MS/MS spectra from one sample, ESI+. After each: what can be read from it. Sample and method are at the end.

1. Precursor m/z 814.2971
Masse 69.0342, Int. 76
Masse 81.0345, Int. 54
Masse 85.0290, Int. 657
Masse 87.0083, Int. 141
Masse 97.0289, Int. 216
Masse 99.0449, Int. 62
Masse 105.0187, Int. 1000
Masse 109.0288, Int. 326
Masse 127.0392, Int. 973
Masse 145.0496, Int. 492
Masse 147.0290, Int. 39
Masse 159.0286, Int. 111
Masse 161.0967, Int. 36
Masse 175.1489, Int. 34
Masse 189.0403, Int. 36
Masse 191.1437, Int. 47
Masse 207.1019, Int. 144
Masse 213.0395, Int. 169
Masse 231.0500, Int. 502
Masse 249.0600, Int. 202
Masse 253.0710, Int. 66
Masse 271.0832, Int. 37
Best ion formula, uncertain: C33H52NO22+. tR 288 s.
Assigned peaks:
  69.0342 = C4H5O+
  81.0345 = C5H5O+
  85.0290 = C4H5O2+
  87.0083 = C3H3O3+
  97.0289 = C5H5O2+
  99.0449 = C5H7O2+
  105.0187 = C3H5O4+
  109.0288 = C6H5O2+
  127.0392 = C6H7O3+
  145.0496 = C6H9O4+
  159.0286 = C6H7O5+
  191.1437 = C13H19O+
  207.1019 = C12H15O3+
  213.0395 = C9H9O6+
  231.0500 = C9H11O7+
  249.0600 = C9H13O8+
  253.0710 = C12H13O6+

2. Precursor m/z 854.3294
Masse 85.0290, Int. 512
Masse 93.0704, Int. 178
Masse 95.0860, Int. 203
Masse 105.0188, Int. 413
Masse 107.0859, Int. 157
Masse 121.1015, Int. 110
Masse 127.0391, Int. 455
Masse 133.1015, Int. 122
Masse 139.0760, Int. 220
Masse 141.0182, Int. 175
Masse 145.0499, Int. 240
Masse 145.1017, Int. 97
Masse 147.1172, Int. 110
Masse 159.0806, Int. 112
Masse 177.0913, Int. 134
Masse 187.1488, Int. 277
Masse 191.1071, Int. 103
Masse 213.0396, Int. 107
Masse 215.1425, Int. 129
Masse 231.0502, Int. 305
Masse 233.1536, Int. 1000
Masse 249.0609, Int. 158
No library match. Formula: undetermined. Low-mass fragments fit 147.1172 C11H15+, 145.1017 C11H13+, 145.0499 C6H9O4+, 141.0182 C6H5O4+, 139.0760 C8H11O2+, 133.1015 C10H13+, 127.0391 C6H7O3+, 121.1015 C9H13+, 107.0859 C8H11+, 105.0188 C3H5O4+, 95.0860 C7H11+, 93.0704 C7H9+, 85.0290 C4H5O2+. tR 289 s.

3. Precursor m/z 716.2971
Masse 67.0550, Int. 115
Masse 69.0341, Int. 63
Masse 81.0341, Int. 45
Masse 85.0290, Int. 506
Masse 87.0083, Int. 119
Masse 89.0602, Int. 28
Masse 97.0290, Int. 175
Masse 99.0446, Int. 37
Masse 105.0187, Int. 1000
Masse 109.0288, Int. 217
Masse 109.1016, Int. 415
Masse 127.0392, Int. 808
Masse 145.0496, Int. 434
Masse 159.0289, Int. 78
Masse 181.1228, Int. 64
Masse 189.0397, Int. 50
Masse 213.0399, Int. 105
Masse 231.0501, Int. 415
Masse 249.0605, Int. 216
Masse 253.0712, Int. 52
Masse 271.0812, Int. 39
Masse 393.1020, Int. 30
Ion C29H50NO19+, likely [M+NH4]+ of C29H46O19; structure open. tR 290 s.
Assigned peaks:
  67.0550 = C5H7+
  69.0341 = C4H5O+
  81.0341 = C5H5O+
  85.0290 = C4H5O2+
  87.0083 = C3H3O3+
  97.0290 = C5H5O2+
  105.0187 = C3H5O4+
  109.0288 = C6H5O2+
  109.1016 = C8H13+
  127.0392 = C6H7O3+
  145.0496 = C6H9O4+
  159.0289 = C6H7O5+
  181.1228 = C11H17O2+
  189.0397 = C7H9O6+
  213.0399 = C9H9O6+
  231.0501 = C9H11O7+
  249.0605 = C9H13O8+
  253.0712 = C12H13O6+

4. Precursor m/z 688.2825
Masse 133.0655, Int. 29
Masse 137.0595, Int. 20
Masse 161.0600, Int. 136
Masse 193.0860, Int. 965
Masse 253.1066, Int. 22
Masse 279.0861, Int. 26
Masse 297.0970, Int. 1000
Best ion formula, uncertain: C31H46NO16+. This scan alone may not settle the call. tR 290 s.
Assigned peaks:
  161.0600 = C10H9O2+
  193.0860 = C11H13O3+
  297.0970 = C14H17O7+

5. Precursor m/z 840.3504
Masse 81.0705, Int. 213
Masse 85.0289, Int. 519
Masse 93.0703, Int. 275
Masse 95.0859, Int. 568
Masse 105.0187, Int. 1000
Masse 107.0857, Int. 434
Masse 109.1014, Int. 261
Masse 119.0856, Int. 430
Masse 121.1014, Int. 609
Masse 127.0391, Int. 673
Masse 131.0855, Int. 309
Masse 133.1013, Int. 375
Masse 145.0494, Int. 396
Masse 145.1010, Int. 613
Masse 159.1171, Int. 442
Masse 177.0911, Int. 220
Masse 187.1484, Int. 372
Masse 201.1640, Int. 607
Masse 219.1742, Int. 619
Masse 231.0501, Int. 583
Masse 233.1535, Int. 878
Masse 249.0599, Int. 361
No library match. Formula: undetermined. Low-mass fragments fit 159.1171 C12H15+, 145.1010 C11H13+, 133.1013 C10H13+, 131.0855 C10H11+, 127.0391 C6H7O3+, 121.1014 C9H13+, 119.0856 C9H11+, 109.1014 C8H13+, 107.0857 C8H11+, 105.0187 C3H5O4+, 95.0859 C7H11+, 93.0703 C7H9+, 85.0289 C4H5O2+. tR 291 s.

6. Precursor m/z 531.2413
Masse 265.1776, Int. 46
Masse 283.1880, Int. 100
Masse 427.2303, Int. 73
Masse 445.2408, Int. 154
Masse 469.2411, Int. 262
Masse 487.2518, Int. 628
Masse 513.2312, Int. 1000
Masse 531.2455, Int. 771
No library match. Candidate ion formulas, none certain: C23H40NaO12+ 0.72. Top candidate: [M+Na]+ of C23H40O12. Under C23H40NaO12+: assigned ions: 513.2312 C23H38NaO11+, 487.2518 C22H40NaO10+, 469.2411 C22H38NaO9+, 445.2408 C20H38NaO9+, 427.2303 C20H36NaO8+, 283.1880 C14H28NaO4+, 265.1776 C14H26NaO3+. Mass differences fit H2O to 513.2312, CO2 to 487.2518, C3H2O3 to 445.2408. tR 291 s.

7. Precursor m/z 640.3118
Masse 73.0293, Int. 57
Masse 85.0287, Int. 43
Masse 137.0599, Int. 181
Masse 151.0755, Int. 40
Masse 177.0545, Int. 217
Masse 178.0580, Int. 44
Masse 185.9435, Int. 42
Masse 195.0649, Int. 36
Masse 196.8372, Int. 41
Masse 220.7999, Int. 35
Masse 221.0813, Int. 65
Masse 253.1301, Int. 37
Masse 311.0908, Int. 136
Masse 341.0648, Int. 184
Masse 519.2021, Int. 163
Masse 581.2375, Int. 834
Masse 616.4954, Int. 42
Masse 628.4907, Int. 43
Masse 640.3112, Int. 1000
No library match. Formula: undetermined. Low-mass fragments fit 137.0599 C8H9O2+, 85.0287 C4H5O2+. tR 292 s.

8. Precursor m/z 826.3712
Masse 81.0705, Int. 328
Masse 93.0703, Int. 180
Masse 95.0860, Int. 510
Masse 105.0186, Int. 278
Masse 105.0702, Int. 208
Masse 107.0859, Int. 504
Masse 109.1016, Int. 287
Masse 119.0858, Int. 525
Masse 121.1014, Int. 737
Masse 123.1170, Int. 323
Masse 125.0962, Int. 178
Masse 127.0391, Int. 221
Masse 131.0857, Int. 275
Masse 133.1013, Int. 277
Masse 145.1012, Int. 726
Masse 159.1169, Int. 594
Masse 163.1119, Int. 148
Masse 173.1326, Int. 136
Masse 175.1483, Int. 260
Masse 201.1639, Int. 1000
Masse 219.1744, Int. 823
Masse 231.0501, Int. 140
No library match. Formula: undetermined. Low-mass fragments fit 173.1326 C13H17+, 163.1119 C11H15O+, 159.1169 C12H15+, 145.1012 C11H13+, 133.1013 C10H13+, 131.0857 C10H11+, 127.0391 C6H7O3+, 125.0962 C8H13O+, 123.1170 C9H15+, 121.1014 C9H13+, 119.0858 C9H11+, 109.1016 C8H13+, 107.0859 C8H11+, 105.0702 C8H9+, 105.0186 C3H5O4+, 95.0860 C7H11+, 93.0703 C7H9+, 81.0705 C6H9+. tR 293 s.

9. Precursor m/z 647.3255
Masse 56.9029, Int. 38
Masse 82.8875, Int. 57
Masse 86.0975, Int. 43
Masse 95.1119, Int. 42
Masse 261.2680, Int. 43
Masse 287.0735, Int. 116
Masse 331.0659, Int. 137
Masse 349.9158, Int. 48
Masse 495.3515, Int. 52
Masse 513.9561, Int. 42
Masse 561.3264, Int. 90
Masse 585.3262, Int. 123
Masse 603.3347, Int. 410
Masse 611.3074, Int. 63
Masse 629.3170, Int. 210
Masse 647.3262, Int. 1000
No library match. Formula: undetermined. Mass differences fit H2O to 629.3170, C3H2O3 to 561.3264. tR 293 s.

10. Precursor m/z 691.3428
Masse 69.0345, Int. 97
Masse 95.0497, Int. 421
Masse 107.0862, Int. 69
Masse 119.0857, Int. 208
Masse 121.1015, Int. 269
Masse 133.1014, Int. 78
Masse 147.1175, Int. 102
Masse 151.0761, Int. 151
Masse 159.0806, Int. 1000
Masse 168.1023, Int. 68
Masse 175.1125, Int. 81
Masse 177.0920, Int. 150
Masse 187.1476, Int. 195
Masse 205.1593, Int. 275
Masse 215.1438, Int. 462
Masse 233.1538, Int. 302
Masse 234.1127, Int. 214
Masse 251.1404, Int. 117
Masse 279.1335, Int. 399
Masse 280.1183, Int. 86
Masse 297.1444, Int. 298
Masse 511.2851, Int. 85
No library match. Formula: undetermined. Low-mass fragments fit 168.1023 C9H14NO2+, 147.1175 C11H15+, 133.1014 C10H13+, 121.1015 C9H13+, 119.0857 C9H11+, 107.0862 C8H11+, 95.0497 C6H7O+. tR 298 s.

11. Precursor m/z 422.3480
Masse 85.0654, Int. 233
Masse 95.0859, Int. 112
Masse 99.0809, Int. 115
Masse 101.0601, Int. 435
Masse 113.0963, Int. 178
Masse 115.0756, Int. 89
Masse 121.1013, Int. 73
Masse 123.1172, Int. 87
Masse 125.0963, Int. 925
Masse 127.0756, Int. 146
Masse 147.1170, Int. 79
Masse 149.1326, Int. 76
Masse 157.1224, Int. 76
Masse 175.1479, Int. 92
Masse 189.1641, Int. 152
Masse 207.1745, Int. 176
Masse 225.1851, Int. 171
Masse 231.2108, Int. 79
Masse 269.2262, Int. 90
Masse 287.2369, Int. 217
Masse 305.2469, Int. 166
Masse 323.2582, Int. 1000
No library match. Candidate ion formulas, none certain: C22H48NO6+ 0.57. Top candidate: [M+NH4]+ of C22H44O6. Under C22H48NO6+: fragments: 323.2582 C20H35O3+, 231.2108 C17H27+, 225.1851 C14H25O2+, 207.1745 C14H23O+, 189.1641 C14H21+, 175.1479 C13H19+, 157.1224 C9H17O2+, 149.1326 C11H17+, 147.1170 C11H15+, 127.0756 C7H11O2+, 125.0963 C8H13O+, 123.1172 C9H15+, 121.1013 C9H13+, 115.0756 C6H11O2+, 113.0963 C7H13O+, 101.0601 C5H9O2+, 99.0809 C6H11O+, 95.0859 C7H11+, 85.0654 C5H9O+. tR 301 s.

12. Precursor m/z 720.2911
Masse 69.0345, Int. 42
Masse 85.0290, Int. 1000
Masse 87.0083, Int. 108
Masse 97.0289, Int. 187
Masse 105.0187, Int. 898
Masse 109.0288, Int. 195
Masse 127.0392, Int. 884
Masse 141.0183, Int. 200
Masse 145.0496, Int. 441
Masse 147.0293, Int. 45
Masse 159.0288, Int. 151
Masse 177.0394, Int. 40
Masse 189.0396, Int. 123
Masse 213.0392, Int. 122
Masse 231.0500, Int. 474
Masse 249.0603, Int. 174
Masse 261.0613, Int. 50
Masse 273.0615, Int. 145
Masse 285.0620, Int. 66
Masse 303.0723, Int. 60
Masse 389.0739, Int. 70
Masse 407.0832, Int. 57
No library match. Candidate ion formulas, none certain: C41H42N3O9+ 0.09. Low-mass fragments fit 159.0288 C6H7O5+, 145.0496 C6H9O4+, 141.0183 C6H5O4+, 127.0392 C6H7O3+, 109.0288 C6H5O2+, 105.0187 C3H5O4+, 97.0289 C5H5O2+, 85.0290 C4H5O2+. tR 303 s.

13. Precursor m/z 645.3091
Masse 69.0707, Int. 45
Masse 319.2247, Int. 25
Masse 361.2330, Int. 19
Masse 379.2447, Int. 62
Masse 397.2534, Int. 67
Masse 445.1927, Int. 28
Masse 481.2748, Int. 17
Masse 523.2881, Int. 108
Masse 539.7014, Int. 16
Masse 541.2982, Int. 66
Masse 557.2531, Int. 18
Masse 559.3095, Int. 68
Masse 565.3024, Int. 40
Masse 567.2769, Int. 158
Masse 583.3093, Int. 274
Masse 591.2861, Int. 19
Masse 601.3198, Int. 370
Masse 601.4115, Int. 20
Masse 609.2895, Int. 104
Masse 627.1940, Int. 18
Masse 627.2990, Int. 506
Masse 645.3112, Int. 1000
Ion C29H50NaO14+, likely [M+Na]+ of C29H50O14; structure open. tR 308 s.
Assigned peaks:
  69.0707 = C5H9+
  319.2247 = C18H32NaO3+
  445.1927 = C17H33O13+
  523.2881 = C26H44NaO9+
  541.2982 = C26H46NaO10+
  559.3095 = C26H48NaO11+ (loss of C3H2O3)
  567.2769 = C27H44NaO11+ (loss of C2H6O3)
  583.3093 = C28H48NaO11+ (loss of CH2O3)
  601.3198 = C28H50NaO12+ (loss of CO2)
  627.2990 = C29H48NaO13+ (loss of H2O)
  645.3112 = C29H50NaO14+ precursor

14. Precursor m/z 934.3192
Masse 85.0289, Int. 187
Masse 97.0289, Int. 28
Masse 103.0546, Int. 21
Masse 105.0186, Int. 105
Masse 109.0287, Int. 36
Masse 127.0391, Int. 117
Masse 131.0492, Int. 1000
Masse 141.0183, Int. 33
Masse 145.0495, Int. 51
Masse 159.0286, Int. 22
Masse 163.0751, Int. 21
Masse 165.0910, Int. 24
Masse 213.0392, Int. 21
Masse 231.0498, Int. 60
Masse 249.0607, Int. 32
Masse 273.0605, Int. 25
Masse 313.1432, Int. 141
Ion C40H56NO24+, likely [M+NH4]+ of C40H52O24; structure open. tR 309 s.
Assigned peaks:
  85.0289 = C4H5O2+
  105.0186 = C3H5O4+
  127.0391 = C6H7O3+
  131.0492 = C9H7O+
  145.0495 = C6H9O4+
  231.0498 = C9H11O7+
  313.1432 = C19H21O4+

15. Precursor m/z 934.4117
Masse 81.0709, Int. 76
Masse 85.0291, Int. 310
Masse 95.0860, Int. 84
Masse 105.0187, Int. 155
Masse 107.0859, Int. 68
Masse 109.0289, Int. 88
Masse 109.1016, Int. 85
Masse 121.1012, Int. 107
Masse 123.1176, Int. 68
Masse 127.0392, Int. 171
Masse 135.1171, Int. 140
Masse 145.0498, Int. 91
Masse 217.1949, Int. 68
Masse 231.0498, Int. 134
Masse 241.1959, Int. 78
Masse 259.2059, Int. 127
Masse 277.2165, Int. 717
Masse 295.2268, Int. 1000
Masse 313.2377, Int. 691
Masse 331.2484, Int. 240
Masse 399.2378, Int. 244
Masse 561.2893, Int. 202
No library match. Formula: undetermined. Low-mass fragments fit 145.0498 C6H9O4+, 135.1171 C10H15+, 127.0392 C6H7O3+, 121.1012 C9H13+, 109.1016 C8H13+, 109.0289 C6H5O2+, 107.0859 C8H11+, 105.0187 C3H5O4+, 95.0860 C7H11+. tR 313 s.

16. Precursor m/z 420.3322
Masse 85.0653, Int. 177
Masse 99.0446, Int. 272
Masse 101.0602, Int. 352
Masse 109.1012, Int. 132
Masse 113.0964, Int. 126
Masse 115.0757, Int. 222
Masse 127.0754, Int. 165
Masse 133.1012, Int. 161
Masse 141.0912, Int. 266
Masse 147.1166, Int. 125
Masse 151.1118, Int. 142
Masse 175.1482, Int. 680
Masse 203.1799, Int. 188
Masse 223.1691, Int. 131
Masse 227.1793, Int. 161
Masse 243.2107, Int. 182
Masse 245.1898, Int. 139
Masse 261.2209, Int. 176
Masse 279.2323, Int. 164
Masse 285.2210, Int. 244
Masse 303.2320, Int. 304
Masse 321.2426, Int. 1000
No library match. Candidate ion formulas, none certain: C22H46NO6+ 0.65. Top candidate: [M+NH4]+ of C22H42O6. Under C22H46NO6+: assigned ions: 321.2426 C20H33O3+, 303.2320 C20H31O2+, 227.1793 C17H23+, 223.1691 C14H23O2+, 203.1799 C15H23+, 175.1482 C13H19+, 151.1118 C10H15O+, 147.1166 C11H15+, 141.0912 C8H13O2+, 133.1012 C10H13+, 127.0754 C7H11O2+, 115.0757 C6H11O2+, 113.0964 C7H13O+, 109.1012 C8H13+, 101.0602 C5H9O2+, 99.0446 C5H7O2+, 85.0653 C5H9O+. tR 315 s.

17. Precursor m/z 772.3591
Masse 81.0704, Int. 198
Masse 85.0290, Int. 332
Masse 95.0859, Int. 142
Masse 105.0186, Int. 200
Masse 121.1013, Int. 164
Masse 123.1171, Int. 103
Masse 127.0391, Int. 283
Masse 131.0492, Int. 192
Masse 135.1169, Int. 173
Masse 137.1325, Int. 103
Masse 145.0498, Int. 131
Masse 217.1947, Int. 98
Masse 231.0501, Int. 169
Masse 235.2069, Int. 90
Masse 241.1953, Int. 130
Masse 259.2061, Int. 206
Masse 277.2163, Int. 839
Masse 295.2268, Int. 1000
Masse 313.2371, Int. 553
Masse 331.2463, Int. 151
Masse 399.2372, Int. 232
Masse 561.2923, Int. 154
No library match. Formula: undetermined. Low-mass fragments fit 145.0498 C6H9O4+, 137.1325 C10H17+, 135.1169 C10H15+, 127.0391 C6H7O3+, 123.1171 C9H15+, 121.1013 C9H13+, 105.0186 C3H5O4+, 95.0859 C7H11+, 85.0290 C4H5O2+, 81.0704 C6H9+. tR 318 s.

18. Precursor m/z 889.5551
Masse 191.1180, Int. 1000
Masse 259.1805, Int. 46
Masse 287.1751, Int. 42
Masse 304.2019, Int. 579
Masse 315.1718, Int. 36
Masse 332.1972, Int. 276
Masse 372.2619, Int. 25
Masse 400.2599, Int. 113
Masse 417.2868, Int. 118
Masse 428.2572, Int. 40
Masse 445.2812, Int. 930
Ion C48H73N8O8+, likely [2M+H]+ of C24H36N4O4; structure open. Another ion of the same compound would help confirm this. tR 323 s.
Assigned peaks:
  191.1180 = C11H15N2O+
  259.1805 = C16H23N2O+
  287.1751 = C17H23N2O2+
  304.2019 = C17H26N3O2+
  332.1972 = C18H26N3O3+
  400.2599 = C23H34N3O3+
  417.2868 = C23H37N4O3+
  428.2572 = C25H30N7+

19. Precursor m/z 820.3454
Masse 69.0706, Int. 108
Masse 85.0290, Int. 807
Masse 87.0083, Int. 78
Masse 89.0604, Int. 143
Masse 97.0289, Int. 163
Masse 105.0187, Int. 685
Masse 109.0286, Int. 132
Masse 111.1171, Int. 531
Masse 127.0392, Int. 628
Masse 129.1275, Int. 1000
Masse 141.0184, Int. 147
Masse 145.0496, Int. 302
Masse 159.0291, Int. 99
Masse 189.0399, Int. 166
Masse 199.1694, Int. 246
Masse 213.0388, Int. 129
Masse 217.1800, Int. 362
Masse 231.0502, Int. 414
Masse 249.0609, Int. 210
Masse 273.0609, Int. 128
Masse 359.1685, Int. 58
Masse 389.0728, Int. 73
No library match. Formula: undetermined. Low-mass fragments fit 159.0291 C6H7O5+, 145.0496 C6H9O4+, 141.0184 C6H5O4+, 129.1275 C8H17O+, 127.0392 C6H7O3+, 111.1171 C8H15+, 109.0286 C6H5O2+, 105.0187 C3H5O4+, 97.0289 C5H5O2+, 87.0083 C3H3O3+, 85.0290 C4H5O2+. tR 325 s.

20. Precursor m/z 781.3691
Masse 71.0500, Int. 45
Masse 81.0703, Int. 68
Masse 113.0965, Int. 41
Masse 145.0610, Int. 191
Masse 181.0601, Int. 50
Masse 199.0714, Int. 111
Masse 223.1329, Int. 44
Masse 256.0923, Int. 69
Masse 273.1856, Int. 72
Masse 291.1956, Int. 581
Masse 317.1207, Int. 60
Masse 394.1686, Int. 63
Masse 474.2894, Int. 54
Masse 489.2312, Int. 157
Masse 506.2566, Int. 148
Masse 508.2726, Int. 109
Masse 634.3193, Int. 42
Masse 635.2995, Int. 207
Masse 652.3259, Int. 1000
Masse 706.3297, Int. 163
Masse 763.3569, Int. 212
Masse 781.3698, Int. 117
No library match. Formula: undetermined. Mass differences fit C5H7NO3 to 652.3259. Low-mass fragments fit 145.0610 C5H9N2O3+, 81.0703 C6H9+. tR 326 s.

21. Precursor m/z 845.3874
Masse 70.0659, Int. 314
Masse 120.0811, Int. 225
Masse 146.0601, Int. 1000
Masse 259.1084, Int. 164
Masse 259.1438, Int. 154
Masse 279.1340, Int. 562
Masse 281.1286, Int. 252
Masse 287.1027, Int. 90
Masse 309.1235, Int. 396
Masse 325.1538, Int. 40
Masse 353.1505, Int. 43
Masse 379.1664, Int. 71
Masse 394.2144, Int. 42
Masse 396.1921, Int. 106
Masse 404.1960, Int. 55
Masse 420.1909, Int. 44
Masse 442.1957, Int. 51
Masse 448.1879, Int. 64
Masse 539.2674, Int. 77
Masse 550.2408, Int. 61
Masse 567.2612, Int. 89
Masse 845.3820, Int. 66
Ion C47H53N6O9+, likely [M+H]+ of C47H52N6O9; structure open. This scan alone may not settle the call. tR 329 s.
Assigned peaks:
  70.0659 = C4H8N+
  120.0811 = C8H10N+
  146.0601 = C9H8NO+
  259.1084 = C14H15N2O3+
  259.1438 = C15H19N2O2+
  279.1340 = C14H19N2O4+
  281.1286 = C17H17N2O2+
  287.1027 = C15H15N2O4+
  309.1235 = C18H17N2O3+
  396.1921 = C22H26N3O4+
  448.1879 = C25H26N3O5+
  845.3820 = C47H53N6O9+ precursor

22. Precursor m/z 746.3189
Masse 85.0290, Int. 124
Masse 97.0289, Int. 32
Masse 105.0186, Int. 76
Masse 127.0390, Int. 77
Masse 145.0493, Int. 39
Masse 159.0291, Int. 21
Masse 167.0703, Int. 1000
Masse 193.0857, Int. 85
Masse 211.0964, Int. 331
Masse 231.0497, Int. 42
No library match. Candidate ion formulas, none certain: C29H52N3O19+ 0.21. Low-mass fragments fit 127.0390 C6H7O3+, 105.0186 C3H5O4+, 85.0290 C4H5O2+. tR 329 s.

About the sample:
Source given for the study: Viridiplantae
Mass spectrometer: Orbitrap Fusion
Run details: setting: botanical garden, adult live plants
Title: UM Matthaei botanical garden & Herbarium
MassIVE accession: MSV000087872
